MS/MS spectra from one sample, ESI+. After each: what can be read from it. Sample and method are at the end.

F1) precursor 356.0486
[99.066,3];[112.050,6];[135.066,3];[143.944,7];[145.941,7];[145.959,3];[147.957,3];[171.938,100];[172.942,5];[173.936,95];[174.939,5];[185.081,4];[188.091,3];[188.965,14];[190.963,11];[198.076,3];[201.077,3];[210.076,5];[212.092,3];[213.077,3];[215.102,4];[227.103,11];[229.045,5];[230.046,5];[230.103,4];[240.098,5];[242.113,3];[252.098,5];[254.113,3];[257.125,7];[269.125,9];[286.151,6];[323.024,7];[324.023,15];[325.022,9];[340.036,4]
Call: Precursor loses CH4O to 324.023. By mass alone: 112.050 C4H6N3O+. No confident formula. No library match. Eluted at 324 s.

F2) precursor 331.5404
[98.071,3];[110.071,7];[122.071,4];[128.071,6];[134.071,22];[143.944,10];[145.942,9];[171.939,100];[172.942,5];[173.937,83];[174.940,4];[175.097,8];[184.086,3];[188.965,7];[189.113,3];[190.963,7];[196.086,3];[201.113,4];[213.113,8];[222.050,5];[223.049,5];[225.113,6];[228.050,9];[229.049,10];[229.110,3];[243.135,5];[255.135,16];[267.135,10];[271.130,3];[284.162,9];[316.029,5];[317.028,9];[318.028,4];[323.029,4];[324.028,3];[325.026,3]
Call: By mass alone: 128.071 C6H10NO2+, 110.071 C5H8N3+. No confident formula. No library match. Eluted at 315 s.

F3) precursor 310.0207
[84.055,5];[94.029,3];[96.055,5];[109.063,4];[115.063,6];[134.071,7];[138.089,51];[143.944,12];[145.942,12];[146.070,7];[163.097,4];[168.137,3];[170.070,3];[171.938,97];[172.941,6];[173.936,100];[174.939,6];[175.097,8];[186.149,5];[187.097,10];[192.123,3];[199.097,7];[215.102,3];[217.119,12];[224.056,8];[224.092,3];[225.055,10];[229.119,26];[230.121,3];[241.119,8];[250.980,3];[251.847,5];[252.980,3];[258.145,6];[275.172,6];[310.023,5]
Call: By mass alone: 146.070 C8H8N3+, 134.071 C7H8N3+. No confident formula. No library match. Eluted at 322 s.

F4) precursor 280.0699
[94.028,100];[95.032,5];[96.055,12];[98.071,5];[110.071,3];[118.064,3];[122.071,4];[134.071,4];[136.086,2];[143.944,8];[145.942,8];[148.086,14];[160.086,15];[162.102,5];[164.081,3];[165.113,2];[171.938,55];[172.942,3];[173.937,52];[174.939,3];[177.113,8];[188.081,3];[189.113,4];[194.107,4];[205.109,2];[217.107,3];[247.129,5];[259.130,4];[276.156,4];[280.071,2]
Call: By mass alone: 96.055 C4H6N3+, 94.028 C5H4NO+. No confident formula. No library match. Eluted at 308 s.

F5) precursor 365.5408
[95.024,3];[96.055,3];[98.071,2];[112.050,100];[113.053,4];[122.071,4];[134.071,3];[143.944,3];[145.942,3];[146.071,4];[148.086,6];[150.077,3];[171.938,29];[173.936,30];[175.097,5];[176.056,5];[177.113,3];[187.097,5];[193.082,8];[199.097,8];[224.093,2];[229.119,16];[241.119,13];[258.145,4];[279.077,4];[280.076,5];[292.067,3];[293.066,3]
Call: By mass alone: 148.086 C8H10N3+, 112.050 C4H6N3O+. No confident formula. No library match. Eluted at 325 s.

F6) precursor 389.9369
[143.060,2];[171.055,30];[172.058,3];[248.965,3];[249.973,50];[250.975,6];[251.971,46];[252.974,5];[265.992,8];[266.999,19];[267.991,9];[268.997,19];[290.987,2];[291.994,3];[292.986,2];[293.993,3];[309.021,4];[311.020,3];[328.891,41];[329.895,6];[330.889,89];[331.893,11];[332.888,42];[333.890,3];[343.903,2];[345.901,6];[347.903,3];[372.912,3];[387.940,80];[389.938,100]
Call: Likely inorganic or metal-containing ion. Confidence 0.80. Eluted at 279 s.

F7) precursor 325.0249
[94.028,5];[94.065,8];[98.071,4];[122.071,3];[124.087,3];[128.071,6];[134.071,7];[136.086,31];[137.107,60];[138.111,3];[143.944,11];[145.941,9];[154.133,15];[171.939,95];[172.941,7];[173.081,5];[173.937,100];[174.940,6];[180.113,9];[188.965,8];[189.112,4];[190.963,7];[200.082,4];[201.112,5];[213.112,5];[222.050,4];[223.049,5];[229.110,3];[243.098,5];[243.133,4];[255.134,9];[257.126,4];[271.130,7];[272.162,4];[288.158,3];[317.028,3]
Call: By mass alone: 134.071 C7H8N3+, 94.065 C6H8N+. No confident formula. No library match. Eluted at 311 s.

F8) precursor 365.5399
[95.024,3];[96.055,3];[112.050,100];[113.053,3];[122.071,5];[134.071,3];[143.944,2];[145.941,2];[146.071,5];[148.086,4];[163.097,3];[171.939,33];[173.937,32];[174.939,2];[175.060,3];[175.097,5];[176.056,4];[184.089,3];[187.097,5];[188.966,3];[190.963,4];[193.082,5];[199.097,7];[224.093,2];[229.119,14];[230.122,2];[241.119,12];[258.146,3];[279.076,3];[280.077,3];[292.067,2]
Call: By mass alone: 122.071 C6H8N3+, 112.050 C4H6N3O+. No confident formula. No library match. Eluted at 322 s.

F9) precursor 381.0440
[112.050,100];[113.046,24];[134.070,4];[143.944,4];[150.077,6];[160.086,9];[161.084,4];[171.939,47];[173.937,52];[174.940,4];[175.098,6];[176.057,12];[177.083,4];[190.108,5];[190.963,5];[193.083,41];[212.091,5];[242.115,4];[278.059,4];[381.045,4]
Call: By mass alone: 160.086 C9H10N3+, 112.050 C4H6N3O+. No confident formula. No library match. Eluted at 317 s.

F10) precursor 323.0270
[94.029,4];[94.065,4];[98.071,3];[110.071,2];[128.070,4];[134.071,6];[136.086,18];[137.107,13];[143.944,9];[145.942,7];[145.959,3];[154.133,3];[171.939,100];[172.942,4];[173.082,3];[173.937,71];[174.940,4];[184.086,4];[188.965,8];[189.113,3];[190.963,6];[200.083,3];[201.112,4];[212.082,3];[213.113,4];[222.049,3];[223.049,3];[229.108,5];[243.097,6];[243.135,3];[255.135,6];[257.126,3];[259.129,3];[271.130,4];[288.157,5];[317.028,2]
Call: No confident formula. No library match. Eluted at 312 s.

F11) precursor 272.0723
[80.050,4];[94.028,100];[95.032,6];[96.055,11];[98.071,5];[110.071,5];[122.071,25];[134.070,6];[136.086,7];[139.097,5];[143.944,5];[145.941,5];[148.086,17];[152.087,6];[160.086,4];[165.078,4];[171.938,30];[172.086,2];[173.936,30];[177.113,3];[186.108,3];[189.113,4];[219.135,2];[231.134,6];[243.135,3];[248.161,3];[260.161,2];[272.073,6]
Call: No confident formula. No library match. Eluted at 306 s.

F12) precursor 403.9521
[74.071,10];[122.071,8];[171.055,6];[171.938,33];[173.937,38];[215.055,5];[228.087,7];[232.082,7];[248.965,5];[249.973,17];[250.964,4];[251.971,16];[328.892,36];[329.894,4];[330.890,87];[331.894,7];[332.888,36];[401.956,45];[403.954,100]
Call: Likely inorganic or metal-containing ion. Confidence 0.80. Eluted at 317 s.

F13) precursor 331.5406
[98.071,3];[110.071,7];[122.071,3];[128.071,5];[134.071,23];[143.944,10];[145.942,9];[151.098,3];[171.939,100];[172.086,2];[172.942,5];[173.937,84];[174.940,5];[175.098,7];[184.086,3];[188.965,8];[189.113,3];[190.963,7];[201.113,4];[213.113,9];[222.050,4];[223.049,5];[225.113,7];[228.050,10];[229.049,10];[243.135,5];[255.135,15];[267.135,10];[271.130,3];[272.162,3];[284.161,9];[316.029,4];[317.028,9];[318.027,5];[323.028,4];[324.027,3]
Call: By mass alone: 128.071 C6H10NO2+, 110.071 C5H8N3+. No confident formula. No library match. Eluted at 313 s.

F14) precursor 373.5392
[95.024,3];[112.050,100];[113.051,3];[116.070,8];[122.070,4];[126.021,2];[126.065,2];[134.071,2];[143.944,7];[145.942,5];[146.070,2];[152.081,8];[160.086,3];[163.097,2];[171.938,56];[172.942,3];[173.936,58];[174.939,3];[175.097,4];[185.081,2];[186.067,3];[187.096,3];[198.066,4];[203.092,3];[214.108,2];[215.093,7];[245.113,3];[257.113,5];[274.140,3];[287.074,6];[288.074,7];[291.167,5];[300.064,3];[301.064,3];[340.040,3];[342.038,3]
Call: By mass alone: 152.081 C7H10N3O+, 116.070 C5H10NO2+, 112.050 C4H6N3O+. No confident formula. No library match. Eluted at 322 s.

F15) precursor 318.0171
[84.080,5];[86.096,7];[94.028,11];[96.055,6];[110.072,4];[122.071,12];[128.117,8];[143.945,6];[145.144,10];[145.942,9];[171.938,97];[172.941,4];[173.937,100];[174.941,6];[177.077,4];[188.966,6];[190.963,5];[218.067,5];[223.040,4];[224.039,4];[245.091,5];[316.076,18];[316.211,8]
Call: By mass alone: 96.055 C4H6N3+, 86.096 C5H12N+. No confident formula. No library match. Eluted at 305 s.

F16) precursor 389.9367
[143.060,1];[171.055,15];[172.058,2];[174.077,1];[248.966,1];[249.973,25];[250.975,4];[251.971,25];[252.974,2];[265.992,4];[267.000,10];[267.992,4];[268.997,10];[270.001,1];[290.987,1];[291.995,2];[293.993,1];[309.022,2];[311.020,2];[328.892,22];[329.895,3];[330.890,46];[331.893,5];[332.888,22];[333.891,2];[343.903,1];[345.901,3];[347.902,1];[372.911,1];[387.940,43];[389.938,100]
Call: Likely inorganic or metal-containing ion. Confidence 0.80. Eluted at 276 s.

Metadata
Species: Agelas (sponge)
Study design: Marine sponges of many genera from several tropical locations were profiled by LC-MS/MS to study bromotyrosine alkaloids and their link to the microbiome. The design is observational, comparing sponge genera, with technical replicate injections per specimen.
Sample: method: C18 reversed phase, positive ESI, Bruker ImpactII Qq-TOF; material: frozen sponge tissue; setting: Solomon Islands; extract: dichloromethane-methanol (1:1)
Project: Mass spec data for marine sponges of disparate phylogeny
